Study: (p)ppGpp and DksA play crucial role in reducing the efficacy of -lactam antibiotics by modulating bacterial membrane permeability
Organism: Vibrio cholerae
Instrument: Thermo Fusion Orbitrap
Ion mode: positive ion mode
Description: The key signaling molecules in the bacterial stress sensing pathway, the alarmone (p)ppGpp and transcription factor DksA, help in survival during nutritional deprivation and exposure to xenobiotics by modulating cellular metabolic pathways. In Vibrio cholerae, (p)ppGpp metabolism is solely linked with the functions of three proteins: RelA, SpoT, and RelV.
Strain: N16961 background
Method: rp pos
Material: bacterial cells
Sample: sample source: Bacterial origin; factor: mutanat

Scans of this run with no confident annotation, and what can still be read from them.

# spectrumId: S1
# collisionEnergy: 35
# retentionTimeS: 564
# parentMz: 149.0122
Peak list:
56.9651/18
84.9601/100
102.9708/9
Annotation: Probably not a sample metabolite as such: calcium adduct ion, CaC3H9O4+.

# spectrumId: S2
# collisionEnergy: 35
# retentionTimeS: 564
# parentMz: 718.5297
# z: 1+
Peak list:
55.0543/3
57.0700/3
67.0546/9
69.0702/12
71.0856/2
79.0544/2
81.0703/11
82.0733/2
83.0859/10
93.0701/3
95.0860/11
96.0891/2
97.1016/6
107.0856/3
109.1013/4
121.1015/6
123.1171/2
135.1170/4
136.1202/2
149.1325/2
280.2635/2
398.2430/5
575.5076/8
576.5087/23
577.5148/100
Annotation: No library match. No confident formula. By mass alone: 121.1015 C9H13+, 97.1016 C7H13+, 95.0860 C7H11+, 83.0859 C6H11+, 81.0703 C6H9+, 69.0702 C5H9+, 67.0546 C5H7+.

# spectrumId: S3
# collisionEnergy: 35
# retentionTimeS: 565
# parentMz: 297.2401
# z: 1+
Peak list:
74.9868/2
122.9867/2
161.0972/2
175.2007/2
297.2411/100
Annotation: The ion is C16H34NaO3+. Another ion of the same compound would help confirm this.

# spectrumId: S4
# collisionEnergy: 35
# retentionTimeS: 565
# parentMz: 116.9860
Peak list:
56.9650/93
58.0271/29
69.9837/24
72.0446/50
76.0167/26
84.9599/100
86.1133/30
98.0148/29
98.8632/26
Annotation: Likely inorganic or metal-containing ion. This scan alone may not settle the call.

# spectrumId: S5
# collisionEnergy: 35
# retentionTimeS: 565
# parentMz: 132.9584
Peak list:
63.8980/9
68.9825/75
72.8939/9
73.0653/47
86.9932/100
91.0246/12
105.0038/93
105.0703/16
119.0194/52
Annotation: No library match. No confident formula.

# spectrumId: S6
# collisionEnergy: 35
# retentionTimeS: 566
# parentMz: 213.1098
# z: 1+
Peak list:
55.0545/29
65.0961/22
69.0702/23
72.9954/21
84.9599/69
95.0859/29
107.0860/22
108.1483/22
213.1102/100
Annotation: The ion is C9H18NaO4+. Another ion of the same compound would help confirm this.

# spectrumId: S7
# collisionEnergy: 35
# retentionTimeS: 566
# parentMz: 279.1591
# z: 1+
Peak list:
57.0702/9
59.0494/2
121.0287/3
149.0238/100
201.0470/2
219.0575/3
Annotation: Likely Dibutyl phthalate, CCCCOC(=O)c1ccccc1C(=O)OCCCC or a close isomer (C16H22O4, [M+H]+). Likely class: Benzene and substituted derivatives.
Peaks:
  m/z 57.0702 C4H9+
  m/z 149.0238 C8H5O3+
Ranked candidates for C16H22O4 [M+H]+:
  82% Dibutyl phthalate, CCCCOC(=O)c1ccccc1C(=O)OCCCC
  6% Diisobutyl phthalate, CC(C)COC(=O)c1ccccc1C(=O)OCC(C)C
  12% not listed

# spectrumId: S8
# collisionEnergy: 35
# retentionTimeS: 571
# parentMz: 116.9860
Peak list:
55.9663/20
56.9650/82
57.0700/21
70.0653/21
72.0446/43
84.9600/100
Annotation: Likely inorganic or metal-containing ion. This scan alone may not settle the call. The spectrum may be mixed.

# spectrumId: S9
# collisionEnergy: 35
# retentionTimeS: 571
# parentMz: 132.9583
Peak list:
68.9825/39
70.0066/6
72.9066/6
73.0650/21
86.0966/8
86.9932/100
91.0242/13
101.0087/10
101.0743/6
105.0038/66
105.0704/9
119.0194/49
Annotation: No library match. No confident formula. The spectrum may be mixed.

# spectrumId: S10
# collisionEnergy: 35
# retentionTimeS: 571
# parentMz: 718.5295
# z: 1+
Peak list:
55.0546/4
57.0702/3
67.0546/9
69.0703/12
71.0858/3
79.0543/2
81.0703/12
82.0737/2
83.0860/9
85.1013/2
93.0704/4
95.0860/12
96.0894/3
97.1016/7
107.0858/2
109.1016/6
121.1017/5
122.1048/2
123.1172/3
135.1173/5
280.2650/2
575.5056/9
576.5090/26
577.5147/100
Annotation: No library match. No confident formula. By mass alone: 121.1017 C9H13+, 109.1016 C8H13+, 97.1016 C7H13+, 95.0860 C7H11+, 83.0860 C6H11+, 81.0703 C6H9+, 69.0703 C5H9+, 67.0546 C5H7+.

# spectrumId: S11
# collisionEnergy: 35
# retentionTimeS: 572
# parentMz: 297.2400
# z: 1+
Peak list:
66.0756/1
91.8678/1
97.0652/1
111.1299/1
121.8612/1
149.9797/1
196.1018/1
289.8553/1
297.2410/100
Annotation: The ion is C16H34NaO3+. Another ion of the same compound would help confirm this.

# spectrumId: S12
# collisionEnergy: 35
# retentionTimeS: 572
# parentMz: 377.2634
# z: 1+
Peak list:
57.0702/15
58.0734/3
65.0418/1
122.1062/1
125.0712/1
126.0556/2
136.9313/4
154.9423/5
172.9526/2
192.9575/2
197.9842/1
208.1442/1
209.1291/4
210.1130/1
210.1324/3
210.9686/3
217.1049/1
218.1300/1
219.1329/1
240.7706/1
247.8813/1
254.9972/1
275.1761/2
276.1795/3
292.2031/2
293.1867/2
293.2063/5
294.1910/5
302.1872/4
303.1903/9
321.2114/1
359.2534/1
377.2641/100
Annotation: The ion is C21H34N3O3+. The selected precursor is its M+1 isotope peak.

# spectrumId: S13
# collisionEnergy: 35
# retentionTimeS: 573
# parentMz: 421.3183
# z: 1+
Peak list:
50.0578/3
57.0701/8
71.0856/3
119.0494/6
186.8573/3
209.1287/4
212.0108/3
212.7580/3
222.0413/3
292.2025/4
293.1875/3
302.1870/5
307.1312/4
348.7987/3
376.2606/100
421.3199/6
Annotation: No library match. Formula candidates: C23H41N4O3+ (score 0.22, explains 60%). By mass alone: 57.0701 C4H9+.

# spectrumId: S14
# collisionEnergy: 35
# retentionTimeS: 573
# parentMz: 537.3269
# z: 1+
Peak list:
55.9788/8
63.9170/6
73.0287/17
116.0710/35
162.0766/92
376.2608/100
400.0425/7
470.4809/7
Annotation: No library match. No confident formula. By mass alone: 162.0766 C6H12NO4+, 116.0710 C5H10NO2+, 73.0287 C3H5O2+.

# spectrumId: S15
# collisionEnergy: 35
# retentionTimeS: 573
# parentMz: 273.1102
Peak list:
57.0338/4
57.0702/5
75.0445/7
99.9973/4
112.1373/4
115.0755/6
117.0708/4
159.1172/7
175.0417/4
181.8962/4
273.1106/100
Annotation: Ion C14H18NaO4+, likely [M+Na]+ of C14H18O4; structure open. Another ion of the same compound would help confirm this.
Peaks:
  m/z 57.0338 C3H5O+
  m/z 57.0702 C4H9+
  m/z 75.0445 C3H7O2+
  m/z 115.0755 C6H11O2+
  m/z 117.0708 C9H9+
  m/z 159.1172 C12H15+
  m/z 273.1106 C14H18NaO4+ precursor
